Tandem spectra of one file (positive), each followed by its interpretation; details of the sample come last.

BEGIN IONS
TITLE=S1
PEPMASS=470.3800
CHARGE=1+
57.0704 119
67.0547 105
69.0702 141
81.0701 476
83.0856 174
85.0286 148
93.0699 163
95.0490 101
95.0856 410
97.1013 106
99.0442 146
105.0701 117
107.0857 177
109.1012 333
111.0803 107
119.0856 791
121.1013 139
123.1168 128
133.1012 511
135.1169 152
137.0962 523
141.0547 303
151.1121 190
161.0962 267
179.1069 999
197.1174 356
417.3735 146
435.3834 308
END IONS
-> By mass alone: 151.1121 C10H15O+, 135.1169 C10H15+, 123.1168 C9H15+, 119.0856 C9H11+, 109.1012 C8H13+, 107.0857 C8H11+, 105.0701 C8H9+, 99.0442 C5H7O2+, 97.1013 C7H13+, 95.0856 C7H11+, 93.0699 C7H9+, 85.0286 C4H5O2+, 83.0856 C6H11+, 81.0701 C6H9+, 69.0702 C5H9+, 67.0547 C5H7+, 57.0704 C4H9+. No confident formula. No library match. Retention time: 356 s.

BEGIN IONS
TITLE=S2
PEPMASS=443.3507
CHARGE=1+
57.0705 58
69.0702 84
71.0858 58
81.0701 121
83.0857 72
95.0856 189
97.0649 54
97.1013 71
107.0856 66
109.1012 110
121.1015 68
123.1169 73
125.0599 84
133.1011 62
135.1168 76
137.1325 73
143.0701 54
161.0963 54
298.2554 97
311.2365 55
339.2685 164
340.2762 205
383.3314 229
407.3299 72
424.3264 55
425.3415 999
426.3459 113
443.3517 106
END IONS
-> Tentative composition C29H47O3+. This scan alone may not settle the call. Retention time: 356 s.
Peak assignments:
  m/z 57.0705 C4H9+
  m/z 69.0702 C5H9+
  m/z 71.0858 C5H11+
  m/z 81.0701 C6H9+
  m/z 83.0857 C6H11+
  m/z 95.0856 C7H11+
  m/z 97.0649 C6H9O+
  m/z 97.1013 C7H13+
  m/z 107.0856 C8H11+
  m/z 109.1012 C8H13+
  m/z 123.1169 C9H15+
  m/z 125.0599 C7H9O2+
  m/z 135.1168 C10H15+
  m/z 137.1325 C10H17+
  m/z 143.0701 C7H11O3+
  m/z 161.0963 C11H13O+
  m/z 311.2365 C22H31O+
  m/z 339.2685 C24H35O+
  m/z 340.2762 C24H36O+•
  m/z 383.3314 C27H43O+ (C2H4O2 lost)
  m/z 407.3299 C29H43O+ (2 H2O lost)
  m/z 425.3415 C29H45O2+ (H2O lost)
  m/z 443.3517 C29H47O3+ (precursor)
Candidates, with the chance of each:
  13'-carboxy-alpha-tocopherol, Cc1c(C)c2c(c(C)c1O)CCC(C)(CCCC(C)CCCC(C)CCCC(C)C(=O)O)O2 as [M+H-H2O]+ (12%)
  CC(C)=CCCC(C)=CCCC(C)=CCCC(C)(O)CCc1c(C)c(O)c(C)c(C)c1O as [M+H]+ (4%)
  CC(C=O)=CCCC(C)CCCC(C)CCCC1(C)CCc2c(C)c(O)c(C)c(C)c2O1 as [M+H]+ (in silico) (3%)
  other (81%)

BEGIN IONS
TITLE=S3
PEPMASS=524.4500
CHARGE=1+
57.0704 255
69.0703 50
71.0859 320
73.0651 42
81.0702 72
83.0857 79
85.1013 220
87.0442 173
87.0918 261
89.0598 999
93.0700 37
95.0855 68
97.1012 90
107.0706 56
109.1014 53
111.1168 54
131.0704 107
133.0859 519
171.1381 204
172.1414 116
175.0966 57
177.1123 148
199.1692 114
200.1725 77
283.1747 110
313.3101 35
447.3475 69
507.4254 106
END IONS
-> C28H62NO7+; most likely C28H58O7 as [M+NH4]+. No structure assigned. This scan alone may not settle the call. Retention time: 357 s.
Peak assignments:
  m/z 57.0704 C4H9+
  m/z 69.0703 C5H9+
  m/z 71.0859 C5H11+
  m/z 73.0651 C4H9O+
  m/z 81.0702 C6H9+
  m/z 83.0857 C6H11+
  m/z 85.1013 C6H13+
  m/z 87.0442 C4H7O2+
  m/z 95.0855 C7H11+
  m/z 97.1012 C7H13+
  m/z 107.0706 C4H11O3+
  m/z 109.1014 C8H13+
  m/z 111.1168 C8H15+
  m/z 131.0704 C6H11O3+
  m/z 171.1381 C10H19O2+
  m/z 175.0966 C8H15O4+
  m/z 199.1692 C12H23O2+
  m/z 283.1747 C12H27O7+
  m/z 507.4254 C28H59O7+ (NH3 lost)
Candidates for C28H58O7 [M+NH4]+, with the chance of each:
  CCCCCCCCCCCCCCCCOCCOCCOCCOCCOCCOCCO (39%)
  other (61%)

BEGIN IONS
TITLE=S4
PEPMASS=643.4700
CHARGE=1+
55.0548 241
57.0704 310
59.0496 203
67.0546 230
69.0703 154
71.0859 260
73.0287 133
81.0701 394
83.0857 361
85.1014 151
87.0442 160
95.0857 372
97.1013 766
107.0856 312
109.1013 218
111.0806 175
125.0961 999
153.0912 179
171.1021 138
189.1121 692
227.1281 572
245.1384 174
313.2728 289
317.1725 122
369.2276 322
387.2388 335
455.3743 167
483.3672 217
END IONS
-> Formula candidates: C36H68O7P+ 0.59. If right, neutral C36H67O7P, [M+H]+. Under C36H68O7P+: fragments: 317.1725 C12H30O7P+, 313.2728 C19H37O3+, 227.1281 C12H19O4+, 189.1121 C9H17O4+, 171.1021 C9H15O3+, 153.0912 C9H13O2+, 125.0961 C8H13O+, 111.0806 C7H11O+, 109.1013 C8H13+, 107.0856 C8H11+, 97.1013 C7H13+, 95.0857 C7H11+, 87.0442 C4H7O2+, 85.1014 C6H13+, 83.0857 C6H11+, 81.0701 C6H9+, 73.0287 C3H5O2+, 71.0859 C5H11+, 69.0703 C5H9+, 67.0546 C5H7+, 59.0496 C3H7O+, 57.0704 C4H9+, 55.0548 C4H7+. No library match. Retention time: 358 s.

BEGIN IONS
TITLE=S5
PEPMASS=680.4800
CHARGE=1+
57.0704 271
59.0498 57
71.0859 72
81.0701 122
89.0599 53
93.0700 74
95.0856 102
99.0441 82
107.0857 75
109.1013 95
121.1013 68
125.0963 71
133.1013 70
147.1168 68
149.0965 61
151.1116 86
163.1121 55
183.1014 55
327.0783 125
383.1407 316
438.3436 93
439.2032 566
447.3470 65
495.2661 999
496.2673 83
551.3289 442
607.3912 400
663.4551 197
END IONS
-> [M+NH4]+ of C42H63O4P, probably Tris(2,4-di-tert-butylphenyl)phosphate, CC(C)(C)c1ccc(OP(=O)(Oc2ccc(C(C)(C)C)cc2C(C)(C)C)Oc2ccc(C(C)(C)C)cc2C(C)(C)C)c(C(C)(C)C)c1. Retention time: 358 s.
Peak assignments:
  m/z 57.0704 C4H9+ from *C(C)(C)C
  m/z 59.0498 C3H7O+
  m/z 71.0859 C5H11+
  m/z 81.0701 C6H9+
  m/z 93.0700 C7H9+
  m/z 95.0856 C7H11+
  m/z 107.0857 C8H11+
  m/z 109.1013 C8H13+
  m/z 125.0963 C8H13O+
  m/z 147.1168 C11H15+
  m/z 149.0965 C10H13O+
  m/z 151.1116 C10H15O+
  m/z 163.1121 C11H15O+
  m/z 327.0783 C18H16O4P+
  m/z 383.1407 C22H24O4P+
  m/z 439.2032 C26H32O4P+
  m/z 495.2661 C30H40O4P+
  m/z 551.3289 C34H48O4P+
  m/z 607.3912 C38H56O4P+ (C4H11N lost)
  m/z 663.4551 C42H64O4P+ (NH3 lost)
Candidates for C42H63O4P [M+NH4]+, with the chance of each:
  Tris(2,4-di-tert-butylphenyl)phosphate, CC(C)(C)c1ccc(OP(=O)(Oc2ccc(C(C)(C)C)cc2C(C)(C)C)Oc2ccc(C(C)(C)C)cc2C(C)(C)C)c(C(C)(C)C)c1 (81%)
  other (19%)

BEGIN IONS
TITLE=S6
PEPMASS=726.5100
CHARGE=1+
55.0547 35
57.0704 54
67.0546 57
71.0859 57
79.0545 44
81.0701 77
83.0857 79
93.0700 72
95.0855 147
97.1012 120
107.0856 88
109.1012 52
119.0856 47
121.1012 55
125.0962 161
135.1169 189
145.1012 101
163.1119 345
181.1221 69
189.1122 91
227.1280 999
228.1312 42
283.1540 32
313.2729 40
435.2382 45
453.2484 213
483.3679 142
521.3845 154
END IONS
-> C40H72NO10+; most likely C40H68O10 as [M+NH4]+. No structure assigned. Retention time: 358 s.
Peak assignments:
  m/z 57.0704 C4H9+
  m/z 67.0546 C5H7+
  m/z 71.0859 C5H11+
  m/z 79.0545 C6H7+
  m/z 81.0701 C6H9+
  m/z 83.0857 C6H11+
  m/z 93.0700 C7H9+
  m/z 95.0855 C7H11+
  m/z 97.1012 C7H13+
  m/z 107.0856 C8H11+
  m/z 109.1012 C8H13+
  m/z 119.0856 C9H11+
  m/z 125.0962 C8H13O+
  m/z 135.1169 C10H15+
  m/z 145.1012 C11H13+
  m/z 163.1119 C11H15O+
  m/z 181.1221 C11H17O2+
  m/z 189.1122 C9H17O4+
  m/z 227.1280 C12H19O4+
  m/z 313.2729 C19H37O3+
  m/z 453.2484 C24H37O8+
  m/z 483.3679 C28H51O6+
  m/z 521.3845 C31H53O6+

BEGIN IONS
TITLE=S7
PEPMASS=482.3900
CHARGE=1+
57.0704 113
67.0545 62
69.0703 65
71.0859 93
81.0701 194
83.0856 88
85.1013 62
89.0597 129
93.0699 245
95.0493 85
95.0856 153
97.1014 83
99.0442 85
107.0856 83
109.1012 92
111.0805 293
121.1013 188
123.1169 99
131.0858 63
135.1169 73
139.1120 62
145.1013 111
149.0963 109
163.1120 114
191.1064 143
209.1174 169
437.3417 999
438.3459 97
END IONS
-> By mass alone: 163.1120 C11H15O+, 149.0963 C10H13O+, 145.1013 C11H13+, 139.1120 C9H15O+, 135.1169 C10H15+, 131.0858 C10H11+, 123.1169 C9H15+, 109.1012 C8H13+, 107.0856 C8H11+, 99.0442 C5H7O2+, 97.1014 C7H13+, 95.0856 C7H11+, 95.0493 C6H7O+, 93.0699 C7H9+, 89.0597 C4H9O2+, 85.1013 C6H13+, 83.0856 C6H11+, 81.0701 C6H9+, 71.0859 C5H11+, 69.0703 C5H9+, 67.0545 C5H7+, 57.0704 C4H9+. No confident formula. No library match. Retention time: 358 s.

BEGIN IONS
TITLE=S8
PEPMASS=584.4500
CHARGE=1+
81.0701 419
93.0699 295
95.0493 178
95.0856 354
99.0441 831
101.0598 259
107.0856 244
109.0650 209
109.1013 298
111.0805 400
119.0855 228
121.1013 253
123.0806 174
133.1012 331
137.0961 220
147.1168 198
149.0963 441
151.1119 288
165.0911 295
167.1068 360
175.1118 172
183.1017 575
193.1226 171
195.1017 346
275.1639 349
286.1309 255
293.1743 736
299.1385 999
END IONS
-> Tentative composition C33H62NO7+. Retention time: 358 s.
Peak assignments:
  m/z 81.0701 C6H9+
  m/z 93.0699 C7H9+
  m/z 95.0493 C6H7O+
  m/z 95.0856 C7H11+
  m/z 99.0441 C5H7O2+
  m/z 101.0598 C5H9O2+
  m/z 107.0856 C8H11+
  m/z 109.0650 C7H9O+
  m/z 109.1013 C8H13+
  m/z 111.0805 C7H11O+
  m/z 119.0855 C9H11+
  m/z 123.0806 C8H11O+
  m/z 137.0961 C9H13O+
  m/z 147.1168 C11H15+
  m/z 149.0963 C10H13O+
  m/z 151.1119 C10H15O+
  m/z 165.0911 C10H13O2+
  m/z 167.1068 C10H15O2+
  m/z 175.1118 C12H15O+
  m/z 183.1017 C10H15O3+
  m/z 193.1226 C12H17O2+
  m/z 195.1017 C11H15O3+
  m/z 275.1639 C17H23O3+
  m/z 293.1743 C17H25O4+

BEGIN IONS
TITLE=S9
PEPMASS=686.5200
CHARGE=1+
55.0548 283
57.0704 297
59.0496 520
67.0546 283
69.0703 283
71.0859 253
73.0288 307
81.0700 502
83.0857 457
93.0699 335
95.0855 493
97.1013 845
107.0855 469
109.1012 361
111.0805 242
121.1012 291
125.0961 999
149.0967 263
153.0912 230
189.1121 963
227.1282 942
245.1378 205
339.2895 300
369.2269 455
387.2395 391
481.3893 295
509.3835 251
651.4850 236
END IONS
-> Tentative composition C38H72NO9+. Retention time: 359 s.
Peak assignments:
  m/z 55.0548 C4H7+
  m/z 57.0704 C4H9+
  m/z 59.0496 C3H7O+
  m/z 67.0546 C5H7+
  m/z 69.0703 C5H9+
  m/z 71.0859 C5H11+
  m/z 73.0288 C3H5O2+
  m/z 81.0700 C6H9+
  m/z 83.0857 C6H11+
  m/z 93.0699 C7H9+
  m/z 95.0855 C7H11+
  m/z 97.1013 C7H13+
  m/z 107.0855 C8H11+
  m/z 109.1012 C8H13+
  m/z 111.0805 C7H11O+
  m/z 125.0961 C8H13O+
  m/z 149.0967 C10H13O+
  m/z 153.0912 C9H13O2+
  m/z 189.1121 C9H17O4+
  m/z 227.1282 C12H19O4+
  m/z 245.1378 C12H21O5+
  m/z 339.2895 C21H39O3+
  m/z 369.2269 C20H33O6+
  m/z 387.2395 C20H35O7+
  m/z 481.3893 C29H53O5+
  m/z 509.3835 C30H53O6+
  m/z 651.4850 C38H67O8+ (H2O + NH3 lost)

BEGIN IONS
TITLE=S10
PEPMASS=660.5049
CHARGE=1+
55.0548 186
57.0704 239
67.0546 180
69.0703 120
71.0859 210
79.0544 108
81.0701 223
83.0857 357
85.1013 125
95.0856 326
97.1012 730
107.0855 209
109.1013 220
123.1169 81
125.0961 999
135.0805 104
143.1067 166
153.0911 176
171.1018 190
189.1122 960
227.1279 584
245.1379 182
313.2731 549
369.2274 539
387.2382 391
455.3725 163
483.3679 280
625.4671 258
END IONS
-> Tentative composition C36H70NO9+. Retention time: 359 s.
Peak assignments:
  m/z 55.0548 C4H7+
  m/z 57.0704 C4H9+
  m/z 67.0546 C5H7+
  m/z 69.0703 C5H9+
  m/z 71.0859 C5H11+
  m/z 79.0544 C6H7+
  m/z 81.0701 C6H9+
  m/z 83.0857 C6H11+
  m/z 85.1013 C6H13+
  m/z 95.0856 C7H11+
  m/z 97.1012 C7H13+
  m/z 107.0855 C8H11+
  m/z 109.1013 C8H13+
  m/z 123.1169 C9H15+
  m/z 125.0961 C8H13O+
  m/z 135.0805 C9H11O+
  m/z 143.1067 C8H15O2+
  m/z 153.0911 C9H13O2+
  m/z 171.1018 C9H15O3+
  m/z 189.1122 C9H17O4+
  m/z 227.1279 C12H19O4+
  m/z 245.1379 C12H21O5+
  m/z 313.2731 C19H37O3+
  m/z 387.2382 C20H35O7+
  m/z 455.3725 C27H51O5+
  m/z 483.3679 C28H51O6+
  m/z 625.4671 C36H65O8+ (H2O + NH3 lost)

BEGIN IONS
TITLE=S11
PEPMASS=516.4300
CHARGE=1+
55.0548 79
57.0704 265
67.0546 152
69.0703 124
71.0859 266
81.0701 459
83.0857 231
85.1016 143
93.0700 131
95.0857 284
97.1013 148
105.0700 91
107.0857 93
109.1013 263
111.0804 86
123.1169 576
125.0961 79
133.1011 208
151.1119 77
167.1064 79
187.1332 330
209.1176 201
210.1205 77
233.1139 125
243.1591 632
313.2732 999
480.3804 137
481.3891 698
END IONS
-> By mass alone: 151.1119 C10H15O+, 123.1169 C9H15+, 109.1013 C8H13+, 107.0857 C8H11+, 105.0700 C8H9+, 97.1013 C7H13+, 95.0857 C7H11+, 93.0700 C7H9+, 85.1016 C6H13+, 83.0857 C6H11+, 81.0701 C6H9+, 71.0859 C5H11+, 69.0703 C5H9+, 67.0546 C5H7+, 57.0704 C4H9+, 55.0548 C4H7+. No confident formula. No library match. Retention time: 359 s.

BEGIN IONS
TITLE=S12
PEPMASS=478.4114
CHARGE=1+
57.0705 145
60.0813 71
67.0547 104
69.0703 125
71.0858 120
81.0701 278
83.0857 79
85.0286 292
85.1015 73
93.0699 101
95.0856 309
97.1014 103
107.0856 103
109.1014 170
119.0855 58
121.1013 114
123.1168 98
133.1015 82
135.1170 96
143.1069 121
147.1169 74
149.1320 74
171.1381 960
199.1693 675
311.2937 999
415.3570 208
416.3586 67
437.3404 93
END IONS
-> C26H56NO6+; most likely C26H52O6 as [M+NH4]+. No structure assigned. Retention time: 359 s.
Peak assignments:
  m/z 57.0705 C4H9+
  m/z 67.0547 C5H7+
  m/z 69.0703 C5H9+
  m/z 71.0858 C5H11+
  m/z 81.0701 C6H9+
  m/z 83.0857 C6H11+
  m/z 85.0286 C4H5O2+
  m/z 85.1015 C6H13+
  m/z 93.0699 C7H9+
  m/z 95.0856 C7H11+
  m/z 97.1014 C7H13+
  m/z 107.0856 C8H11+
  m/z 109.1014 C8H13+
  m/z 119.0855 C9H11+
  m/z 123.1168 C9H15+
  m/z 135.1170 C10H15+
  m/z 143.1069 C8H15O2+
  m/z 147.1169 C11H15+
  m/z 149.1320 C11H17+
  m/z 171.1381 C10H19O2+
  m/z 199.1693 C12H23O2+
Candidates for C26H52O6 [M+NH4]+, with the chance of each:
  2-[2-[2-(2-octoxyethoxy)ethoxy]ethoxy]ethyl decanoate, CCCCCCCCCC(=O)OCCOCCOCCOCCOCCCCCCCC (7%)
  2-[2-[2-(2-hydroxyethoxy)ethoxy]ethoxy]ethyl octadecanoate, CCCCCCCCCCCCCCCCCC(=O)OCCOCCOCCOCCO (6%)
  2-[2-[2-(2-decoxyethoxy)ethoxy]ethoxy]ethyl octanoate, CCCCCCCCCCOCCOCCOCCOCCOC(=O)CCCCCCC (4%)
  other (83%)

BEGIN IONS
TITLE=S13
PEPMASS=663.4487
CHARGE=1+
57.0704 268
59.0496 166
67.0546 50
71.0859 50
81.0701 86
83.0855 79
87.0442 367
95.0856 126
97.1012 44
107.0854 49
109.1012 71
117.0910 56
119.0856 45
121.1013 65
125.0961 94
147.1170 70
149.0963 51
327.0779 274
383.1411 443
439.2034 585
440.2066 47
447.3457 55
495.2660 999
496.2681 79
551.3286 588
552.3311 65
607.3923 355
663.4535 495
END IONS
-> By mass alone: 149.0963 C10H13O+, 147.1170 C11H15+, 109.1012 C8H13+, 95.0856 C7H11+, 87.0442 C4H7O2+, 83.0855 C6H11+, 81.0701 C6H9+, 71.0859 C5H11+, 59.0496 C3H7O+, 57.0704 C4H9+. No confident formula. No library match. Retention time: 359 s.

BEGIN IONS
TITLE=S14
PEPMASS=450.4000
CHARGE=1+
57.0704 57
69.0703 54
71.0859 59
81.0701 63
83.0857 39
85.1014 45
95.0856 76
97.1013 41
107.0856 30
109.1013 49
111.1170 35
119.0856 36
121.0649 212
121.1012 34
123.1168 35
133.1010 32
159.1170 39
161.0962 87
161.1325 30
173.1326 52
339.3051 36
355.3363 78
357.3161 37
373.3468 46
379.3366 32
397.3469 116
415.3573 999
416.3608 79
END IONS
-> By mass alone: 173.1326 C13H17+, 95.0856 C7H11+, 81.0701 C6H9+, 71.0859 C5H11+, 69.0703 C5H9+, 57.0704 C4H9+. No confident formula. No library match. Retention time: 360 s.

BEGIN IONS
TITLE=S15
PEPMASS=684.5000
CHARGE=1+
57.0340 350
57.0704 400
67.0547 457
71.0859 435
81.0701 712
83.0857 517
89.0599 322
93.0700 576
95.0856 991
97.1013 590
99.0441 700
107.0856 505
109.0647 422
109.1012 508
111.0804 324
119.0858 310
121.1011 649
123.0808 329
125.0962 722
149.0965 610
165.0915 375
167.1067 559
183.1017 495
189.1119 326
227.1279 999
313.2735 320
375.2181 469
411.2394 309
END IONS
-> By mass alone: 149.0965 C10H13O+, 123.0808 C8H11O+, 119.0858 C9H11+, 109.1012 C8H13+, 107.0856 C8H11+, 97.1013 C7H13+, 95.0856 C7H11+, 93.0700 C7H9+, 89.0599 C4H9O2+, 83.0857 C6H11+, 81.0701 C6H9+, 71.0859 C5H11+, 67.0547 C5H7+, 57.0704 C4H9+, 57.0340 C3H5O+. Often a marker: 89.0599 (polyethylene glycol unit); isomers are possible. Formula candidates: C45H66NO4+ 0.18. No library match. Retention time: 360 s.

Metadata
Species: Homo sapiens
Mass spectrometer: Q Exactive
Sample: material: vagina; extract: ethanol-water (9:1); method: C18 positive ESI, Q Exactive; clinical group: healthy
Dataset: Amerindians UrbanizationGradient
